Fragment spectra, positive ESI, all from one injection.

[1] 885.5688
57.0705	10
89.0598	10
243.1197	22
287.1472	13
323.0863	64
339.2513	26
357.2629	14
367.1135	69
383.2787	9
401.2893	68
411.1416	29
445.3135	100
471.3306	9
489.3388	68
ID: By mass alone: 89.0598 C4H9O2+, 57.0705 C4H9+. tR 8.4 min.

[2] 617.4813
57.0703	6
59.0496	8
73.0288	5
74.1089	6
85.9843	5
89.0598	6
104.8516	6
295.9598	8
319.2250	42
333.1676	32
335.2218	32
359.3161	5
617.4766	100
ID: By mass alone: 89.0598 C4H9O2+, 73.0288 C3H5O2+, 59.0496 C3H7O+, 57.0703 C4H9+. tR 9.1 min.

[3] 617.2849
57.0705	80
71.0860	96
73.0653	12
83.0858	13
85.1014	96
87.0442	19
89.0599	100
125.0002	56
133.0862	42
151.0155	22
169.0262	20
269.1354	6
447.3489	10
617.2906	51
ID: By mass alone: 133.0862 C6H13O3+, 89.0599 C4H9O2+, 87.0442 C4H7O2+, 85.1014 C6H13+, 83.0858 C6H11+, 73.0653 C4H9O+, 71.0860 C5H11+, 57.0705 C4H9+. Commonly read as 133.0862 (polyethylene glycol unit), 89.0599 (polyethylene glycol unit), though other structures fit. tR 8.1 min.

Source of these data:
Species: Homo sapiens
Acquired on: Q Exactive
Material: feces
Swab type: S2
Method: C18 RP-UHPLC Q Exactive positive
Extract: 90% ethanol
Title: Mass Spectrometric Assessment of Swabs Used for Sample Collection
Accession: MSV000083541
